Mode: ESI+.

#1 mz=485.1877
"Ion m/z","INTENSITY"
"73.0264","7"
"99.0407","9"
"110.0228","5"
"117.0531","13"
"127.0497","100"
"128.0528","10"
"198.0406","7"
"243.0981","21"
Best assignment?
Ion formula probably C20H29N4O10+. This scan alone may not settle the call. It comes off at 58 s.
Peak formulas, by exact mass: m/z 243.0981 C10H15N2O5+ | m/z 198.0406 C8H8NO5+ | m/z 127.0497 C5H7N2O2+ | m/z 110.0228 C5H4NO2+
Possible structures for C10H14N2O5 [2M+H]+ (probability): Thymidine, Cc1cn(C2CC(O)C(CO)O2)c(=O)[nH]c1=O (30%) | something else (70%)

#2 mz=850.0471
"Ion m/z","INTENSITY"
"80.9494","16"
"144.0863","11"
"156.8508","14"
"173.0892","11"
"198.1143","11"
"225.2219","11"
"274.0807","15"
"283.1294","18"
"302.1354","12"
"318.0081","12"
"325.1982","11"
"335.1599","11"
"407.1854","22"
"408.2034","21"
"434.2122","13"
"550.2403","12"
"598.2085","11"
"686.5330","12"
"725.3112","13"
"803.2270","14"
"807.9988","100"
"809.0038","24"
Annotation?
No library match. No formula scored well. Mass differences fit C3H6 to 807.9988. It comes off at 191 s.

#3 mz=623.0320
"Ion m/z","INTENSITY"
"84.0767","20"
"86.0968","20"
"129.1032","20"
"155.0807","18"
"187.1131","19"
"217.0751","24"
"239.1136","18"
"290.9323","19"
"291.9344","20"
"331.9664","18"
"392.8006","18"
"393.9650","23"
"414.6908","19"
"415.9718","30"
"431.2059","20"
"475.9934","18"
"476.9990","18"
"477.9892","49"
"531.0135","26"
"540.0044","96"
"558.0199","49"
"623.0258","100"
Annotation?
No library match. No formula scored well. By mass alone: 129.1032 C6H13N2O+, 86.0968 C5H12N+. Commonly read as 86.0968 (leucine or isoleucine immonium), though other structures fit. It comes off at 245 s.

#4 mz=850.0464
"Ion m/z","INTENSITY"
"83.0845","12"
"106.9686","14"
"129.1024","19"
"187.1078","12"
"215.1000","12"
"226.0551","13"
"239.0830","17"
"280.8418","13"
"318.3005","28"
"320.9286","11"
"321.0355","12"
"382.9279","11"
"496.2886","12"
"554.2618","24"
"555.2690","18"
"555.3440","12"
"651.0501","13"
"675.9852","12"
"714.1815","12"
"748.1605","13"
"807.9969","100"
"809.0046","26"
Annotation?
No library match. No formula scored well. Mass differences fit C3H6 to 807.9969. By mass alone: 83.0845 C6H11+. It comes off at 376 s.

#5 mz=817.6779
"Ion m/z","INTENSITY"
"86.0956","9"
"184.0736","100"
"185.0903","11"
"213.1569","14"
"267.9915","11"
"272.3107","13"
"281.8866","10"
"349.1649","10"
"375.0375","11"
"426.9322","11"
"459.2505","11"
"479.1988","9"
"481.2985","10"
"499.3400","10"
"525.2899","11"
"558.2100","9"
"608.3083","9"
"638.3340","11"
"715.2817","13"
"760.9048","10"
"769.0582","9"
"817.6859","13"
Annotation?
Likely the lipid PC O-38:2 (C46H90NO7P, [M+NH4]+). It comes off at 412 s.

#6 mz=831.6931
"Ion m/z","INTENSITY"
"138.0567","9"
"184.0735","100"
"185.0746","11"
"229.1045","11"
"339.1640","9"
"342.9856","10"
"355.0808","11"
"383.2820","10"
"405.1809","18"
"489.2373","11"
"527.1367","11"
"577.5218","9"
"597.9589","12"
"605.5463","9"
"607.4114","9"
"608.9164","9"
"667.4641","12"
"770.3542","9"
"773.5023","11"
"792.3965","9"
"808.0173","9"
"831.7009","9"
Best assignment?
Tentatively the lipid SM 42:0;O4 (C47H97N2O8P, [M+H-H2O]+). It comes off at 421 s.

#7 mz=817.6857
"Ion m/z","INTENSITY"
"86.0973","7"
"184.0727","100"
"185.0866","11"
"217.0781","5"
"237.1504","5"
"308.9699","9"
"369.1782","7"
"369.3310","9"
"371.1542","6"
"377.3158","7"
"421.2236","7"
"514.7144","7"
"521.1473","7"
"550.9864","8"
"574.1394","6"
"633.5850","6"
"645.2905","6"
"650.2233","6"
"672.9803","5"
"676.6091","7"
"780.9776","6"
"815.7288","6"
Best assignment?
Tentatively the lipid PC O-38:2 (C46H90NO7P, [M+NH4]+). This scan alone may not settle the call. It comes off at 427 s.
Peak formulas, by exact mass: m/z 633.5850 C41H77O4+ | m/z 184.0727 C5H15NO4P+ | m/z 86.0973 C5H12N+

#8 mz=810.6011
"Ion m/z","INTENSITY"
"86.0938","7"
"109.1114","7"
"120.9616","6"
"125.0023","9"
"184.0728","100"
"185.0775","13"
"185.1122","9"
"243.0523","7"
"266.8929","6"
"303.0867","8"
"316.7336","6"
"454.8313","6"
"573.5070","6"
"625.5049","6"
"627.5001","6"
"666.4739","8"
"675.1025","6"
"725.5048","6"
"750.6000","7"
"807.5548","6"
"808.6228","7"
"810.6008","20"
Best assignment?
Likely the lipid PC 38:4 (C46H84NO8P, [M+H]+). It comes off at 466 s.
Peak formulas, by exact mass: m/z 810.6008 precursor | m/z 184.0728 C5H15NO4P+

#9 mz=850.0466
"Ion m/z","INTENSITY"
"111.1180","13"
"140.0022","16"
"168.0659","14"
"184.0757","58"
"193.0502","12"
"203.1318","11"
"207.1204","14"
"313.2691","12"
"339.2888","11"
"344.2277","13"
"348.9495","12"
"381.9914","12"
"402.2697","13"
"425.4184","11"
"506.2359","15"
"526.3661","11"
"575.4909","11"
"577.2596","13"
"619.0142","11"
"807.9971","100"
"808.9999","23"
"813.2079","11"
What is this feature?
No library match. No formula scored well. Mass differences fit C3H6 to 807.9971. By mass alone: 111.1180 C8H15+. It comes off at 478 s.

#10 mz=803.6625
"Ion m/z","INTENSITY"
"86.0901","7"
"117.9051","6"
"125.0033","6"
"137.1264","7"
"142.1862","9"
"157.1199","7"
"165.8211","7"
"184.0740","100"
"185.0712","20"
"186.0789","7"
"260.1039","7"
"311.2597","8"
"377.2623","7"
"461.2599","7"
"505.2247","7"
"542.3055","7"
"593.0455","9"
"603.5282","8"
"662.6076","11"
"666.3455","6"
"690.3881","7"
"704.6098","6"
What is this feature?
Ion formula probably C45H92N2O7P+. It comes off at 480 s.
Peak formulas, by exact mass: m/z 704.6098 C44H83NO3P+ loss of CH9NO4 | m/z 662.6076 C42H80NO4+ | m/z 260.1039 C11H19NO4P+ | m/z 184.0740 C5H15NO4P+

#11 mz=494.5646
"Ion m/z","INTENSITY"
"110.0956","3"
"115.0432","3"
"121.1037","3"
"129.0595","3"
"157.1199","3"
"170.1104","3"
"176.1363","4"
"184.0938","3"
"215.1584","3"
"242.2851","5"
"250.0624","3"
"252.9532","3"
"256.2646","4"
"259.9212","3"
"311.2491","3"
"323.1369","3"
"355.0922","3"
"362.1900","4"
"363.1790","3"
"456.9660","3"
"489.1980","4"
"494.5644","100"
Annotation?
Ion formula probably C34H72N+. This scan alone may not settle the call. It comes off at 541 s.

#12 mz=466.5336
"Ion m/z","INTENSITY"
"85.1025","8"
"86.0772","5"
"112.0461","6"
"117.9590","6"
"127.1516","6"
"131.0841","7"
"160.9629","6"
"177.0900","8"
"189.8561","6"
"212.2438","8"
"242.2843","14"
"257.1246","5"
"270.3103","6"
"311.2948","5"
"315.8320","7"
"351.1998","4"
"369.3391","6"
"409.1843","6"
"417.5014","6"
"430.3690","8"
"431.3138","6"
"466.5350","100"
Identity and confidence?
Ion formula probably C32H68N+. It comes off at 555 s.

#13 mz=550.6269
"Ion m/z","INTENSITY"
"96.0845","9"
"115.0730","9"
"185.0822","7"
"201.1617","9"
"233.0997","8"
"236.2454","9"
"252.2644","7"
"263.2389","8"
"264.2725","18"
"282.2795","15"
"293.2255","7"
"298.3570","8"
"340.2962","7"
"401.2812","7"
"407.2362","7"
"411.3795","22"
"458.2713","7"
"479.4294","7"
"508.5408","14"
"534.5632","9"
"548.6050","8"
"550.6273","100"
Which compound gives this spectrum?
Ion formula probably C38H80N+. This scan alone may not settle the call. It comes off at 569 s.

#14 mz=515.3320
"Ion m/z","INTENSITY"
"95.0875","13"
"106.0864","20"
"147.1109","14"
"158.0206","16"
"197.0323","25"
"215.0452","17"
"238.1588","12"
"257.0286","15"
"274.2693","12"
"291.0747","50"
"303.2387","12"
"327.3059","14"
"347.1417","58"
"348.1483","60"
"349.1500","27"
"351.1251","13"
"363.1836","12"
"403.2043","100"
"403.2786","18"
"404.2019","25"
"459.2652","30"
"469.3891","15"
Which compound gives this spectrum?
Ion formula probably C31H48O4P+. This scan alone may not settle the call. Some main peaks are unassigned, so the spectrum may be mixed. It comes off at 573 s.

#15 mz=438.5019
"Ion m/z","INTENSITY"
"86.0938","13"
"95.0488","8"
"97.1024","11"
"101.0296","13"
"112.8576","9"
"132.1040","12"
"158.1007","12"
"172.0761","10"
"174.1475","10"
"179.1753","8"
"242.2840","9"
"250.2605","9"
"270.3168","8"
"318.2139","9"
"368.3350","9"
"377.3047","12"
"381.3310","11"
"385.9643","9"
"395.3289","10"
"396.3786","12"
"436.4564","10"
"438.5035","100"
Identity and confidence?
Ion formula probably C30H64N+. This scan alone may not settle the call. It comes off at 575 s.

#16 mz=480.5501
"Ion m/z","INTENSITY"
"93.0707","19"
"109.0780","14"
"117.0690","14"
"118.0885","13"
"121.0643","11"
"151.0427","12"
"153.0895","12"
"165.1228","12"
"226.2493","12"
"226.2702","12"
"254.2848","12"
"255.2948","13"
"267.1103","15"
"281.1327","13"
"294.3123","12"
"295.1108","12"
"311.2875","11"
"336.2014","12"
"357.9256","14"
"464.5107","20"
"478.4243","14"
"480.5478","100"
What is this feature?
Ion formula probably C33H70N+. This scan alone may not settle the call. Some main peaks are unassigned, so the spectrum may be mixed. It comes off at 581 s.

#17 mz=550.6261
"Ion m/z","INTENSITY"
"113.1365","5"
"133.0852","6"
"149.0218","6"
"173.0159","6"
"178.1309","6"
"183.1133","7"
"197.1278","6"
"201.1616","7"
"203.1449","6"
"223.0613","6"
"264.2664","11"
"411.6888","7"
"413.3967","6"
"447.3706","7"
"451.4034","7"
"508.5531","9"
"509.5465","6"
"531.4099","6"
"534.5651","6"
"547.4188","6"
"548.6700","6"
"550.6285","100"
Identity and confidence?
Ion formula probably C38H80N+. This scan alone may not settle the call. It comes off at 585 s.

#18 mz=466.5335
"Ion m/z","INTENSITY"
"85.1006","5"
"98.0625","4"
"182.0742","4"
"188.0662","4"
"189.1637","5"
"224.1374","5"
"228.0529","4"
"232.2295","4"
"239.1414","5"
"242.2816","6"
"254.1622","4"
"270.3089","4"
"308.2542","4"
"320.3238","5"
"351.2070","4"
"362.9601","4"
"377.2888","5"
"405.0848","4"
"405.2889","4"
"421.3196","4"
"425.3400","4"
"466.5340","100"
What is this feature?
Ion formula probably C32H68N+. This scan alone may not settle the call. It comes off at 588 s.

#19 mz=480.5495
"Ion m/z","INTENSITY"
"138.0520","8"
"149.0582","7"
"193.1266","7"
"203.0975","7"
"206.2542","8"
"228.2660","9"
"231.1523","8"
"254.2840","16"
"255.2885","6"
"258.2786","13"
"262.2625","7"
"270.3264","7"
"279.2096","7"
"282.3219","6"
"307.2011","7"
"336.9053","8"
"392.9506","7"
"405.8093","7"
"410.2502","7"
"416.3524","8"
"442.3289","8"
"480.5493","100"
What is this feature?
Ion formula probably C33H70N+. This scan alone may not settle the call. It comes off at 590 s.

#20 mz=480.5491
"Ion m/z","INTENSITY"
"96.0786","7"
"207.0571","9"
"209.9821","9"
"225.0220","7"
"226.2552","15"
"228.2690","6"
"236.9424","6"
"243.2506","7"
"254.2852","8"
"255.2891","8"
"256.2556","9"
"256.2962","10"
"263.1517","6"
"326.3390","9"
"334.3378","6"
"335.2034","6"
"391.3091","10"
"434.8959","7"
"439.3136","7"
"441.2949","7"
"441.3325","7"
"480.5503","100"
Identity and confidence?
Ion formula probably C33H70N+. It comes off at 596 s.

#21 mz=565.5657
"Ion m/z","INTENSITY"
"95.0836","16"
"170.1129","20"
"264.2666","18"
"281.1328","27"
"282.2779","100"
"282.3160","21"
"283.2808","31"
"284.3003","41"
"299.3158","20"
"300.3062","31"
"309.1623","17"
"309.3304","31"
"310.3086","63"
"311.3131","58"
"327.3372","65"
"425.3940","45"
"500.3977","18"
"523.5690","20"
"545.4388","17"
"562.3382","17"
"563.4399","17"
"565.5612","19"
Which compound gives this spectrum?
Ion formula C36H73N2O2+; adduct and structure open. This scan alone may not settle the call. It comes off at 607 s.

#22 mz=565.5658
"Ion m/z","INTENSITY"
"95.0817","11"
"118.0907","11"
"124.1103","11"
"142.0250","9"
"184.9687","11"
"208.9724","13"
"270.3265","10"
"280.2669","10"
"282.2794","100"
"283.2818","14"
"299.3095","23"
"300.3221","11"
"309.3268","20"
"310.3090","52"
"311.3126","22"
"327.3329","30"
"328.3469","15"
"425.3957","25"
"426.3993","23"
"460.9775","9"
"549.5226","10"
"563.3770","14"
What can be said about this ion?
Ion formula probably C36H73N2O2+. It comes off at 609 s.

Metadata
Organism listed for the study: Homo sapiens
Instrument: maXis
Preparation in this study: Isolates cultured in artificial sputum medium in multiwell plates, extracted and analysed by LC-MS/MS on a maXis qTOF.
Medium: artificial sputum medium
Material: culture
Study: CF Strains ASM Media
